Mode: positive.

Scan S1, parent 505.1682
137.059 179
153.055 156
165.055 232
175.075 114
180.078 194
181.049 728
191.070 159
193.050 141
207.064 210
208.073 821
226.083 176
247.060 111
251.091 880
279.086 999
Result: Best ion formula, uncertain: C25H29O11+. Estimated probability 0.82. It comes off at 580 s.
Peak formulas, by exact mass: m/z 137.059 C8H9O2+ | m/z 153.055 C8H9O3+ | m/z 165.055 C9H9O3+ | m/z 175.075 C11H11O2+ | m/z 181.049 C9H9O4+ | m/z 191.070 C11H11O3+ | m/z 193.050 C10H9O4+ | m/z 207.064 C11H11O4+ | m/z 247.060 C13H11O5+ | m/z 251.091 C13H15O5+ | m/z 279.086 C14H15O6+

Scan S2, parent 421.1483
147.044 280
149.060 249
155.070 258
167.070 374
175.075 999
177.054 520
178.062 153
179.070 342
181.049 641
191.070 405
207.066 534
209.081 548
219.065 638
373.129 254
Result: Likely formula C21H24O9 ([M+H]+, ion C21H25O9+). Estimated probability 0.73. It comes off at 577 s.
Peak formulas, by exact mass: m/z 147.044 C9H7O2+ | m/z 149.060 C9H9O2+ | m/z 155.070 C8H11O3+ | m/z 167.070 C9H11O3+ | m/z 175.075 C11H11O2+ | m/z 177.054 C10H9O3+ | m/z 179.070 C10H11O3+ | m/z 181.049 C9H9O4+ | m/z 191.070 C11H11O3+ | m/z 207.066 C11H11O4+ | m/z 209.081 C11H13O4+ | m/z 219.065 C12H11O4+ | m/z 373.129 C20H21O7+

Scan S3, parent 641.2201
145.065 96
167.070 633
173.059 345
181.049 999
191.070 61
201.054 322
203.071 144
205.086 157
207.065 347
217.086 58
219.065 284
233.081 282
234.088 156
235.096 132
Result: Likely formula C33H36O13 ([M+H]+, ion C33H37O13+). Class: Furanoid lignans. Estimated probability 0.76. It comes off at 585 s.
Peak formulas, by exact mass: m/z 145.065 C10H9O+ | m/z 167.070 C9H11O3+ | m/z 173.059 C11H9O2+ | m/z 181.049 C9H9O4+ | m/z 191.070 C11H11O3+ | m/z 201.054 C12H9O3+ | m/z 203.071 C12H11O3+ | m/z 205.086 C12H13O3+ | m/z 207.065 C11H11O4+ | m/z 217.086 C13H13O3+ | m/z 219.065 C12H11O4+ | m/z 233.081 C13H13O4+ | m/z 235.096 C13H15O4+

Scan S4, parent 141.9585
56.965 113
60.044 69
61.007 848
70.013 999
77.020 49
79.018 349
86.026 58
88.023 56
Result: No confident match or formula. It comes off at 590 s.

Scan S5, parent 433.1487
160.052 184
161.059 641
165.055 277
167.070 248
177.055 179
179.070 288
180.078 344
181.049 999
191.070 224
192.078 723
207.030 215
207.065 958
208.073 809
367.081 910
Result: Likely formula C22H24O9 ([M+H]+, ion C22H25O9+). Estimated probability 0.86. It comes off at 588 s.
Chance of each structure for C22H24O9 [M+H]+: COc1cc(C(=O)C(CO)Oc2c(OC)cc(C=CC=O)cc2OC)cc(OC)c1O (in silico) (0.16) | COc1cc(C(C)=O)ccc1OC(CO)C(=O)c1cc(OC)c(OC(C)=O)c(OC)c1 (0.06) | none of these (0.78)
Peak formulas, by exact mass: m/z 161.059 C10H9O2+ | m/z 165.055 C9H9O3+ | m/z 167.070 C9H11O3+ | m/z 177.055 C10H9O3+ | m/z 179.070 C10H11O3+ | m/z 181.049 C9H9O4+ | m/z 191.070 C11H11O3+ | m/z 207.030 C10H7O5+ | m/z 207.065 C11H11O4+ | m/z 367.081 C20H15O7+

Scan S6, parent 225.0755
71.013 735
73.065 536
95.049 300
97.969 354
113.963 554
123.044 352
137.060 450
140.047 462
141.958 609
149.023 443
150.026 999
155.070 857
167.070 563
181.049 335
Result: Likely formula C11H12O5 ([M+H]+, ion C11H13O5+). Estimated probability 0.97. It comes off at 582 s.
Peak formulas, by exact mass: m/z 71.013 C3H3O2+ | m/z 73.065 C4H9O+ | m/z 95.049 C6H7O+ | m/z 123.044 C7H7O2+ | m/z 137.060 C8H9O2+ | m/z 149.023 C8H5O3+ | m/z 155.070 C8H11O3+ | m/z 167.070 C9H11O3+ | m/z 181.049 C9H9O4+

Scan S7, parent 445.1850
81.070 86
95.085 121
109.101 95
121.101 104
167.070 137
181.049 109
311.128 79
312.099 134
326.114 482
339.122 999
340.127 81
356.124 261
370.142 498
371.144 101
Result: Candidate ion formulas, none certain: C24H29O8+ (89% of fragment height). The first would be C24H28O8 as [M+H]+. If C24H29O8+: main product ions: 339.122 C20H19O5+, 311.128 C19H19O4+, 181.049 C9H9O4+, 167.070 C9H11O3+, 121.101 C9H13+, 109.101 C8H13+, 95.085 C7H11+, 81.070 C6H9+. It comes off at 582 s.

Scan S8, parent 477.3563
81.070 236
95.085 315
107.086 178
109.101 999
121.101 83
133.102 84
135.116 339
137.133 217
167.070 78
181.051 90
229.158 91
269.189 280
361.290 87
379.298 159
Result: Best ion formula, uncertain: C29H49O5+. Estimated probability 0.51. It comes off at 588 s.
Peak formulas, by exact mass: m/z 81.070 C6H9+ | m/z 95.085 C7H11+ | m/z 107.086 C8H11+ | m/z 109.101 C8H13+ | m/z 121.101 C9H13+ | m/z 133.102 C10H13+ | m/z 135.116 C10H15+ | m/z 137.133 C10H17+ | m/z 167.070 C9H11O3+ | m/z 181.051 C9H9O4+ | m/z 229.158 C16H21O+ | m/z 361.290 C27H37+ | m/z 379.298 C27H39O+

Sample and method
Listed for the study as a whole: Bacteria, Fungi
Mass spectrometer: Q Exactive Plus
Run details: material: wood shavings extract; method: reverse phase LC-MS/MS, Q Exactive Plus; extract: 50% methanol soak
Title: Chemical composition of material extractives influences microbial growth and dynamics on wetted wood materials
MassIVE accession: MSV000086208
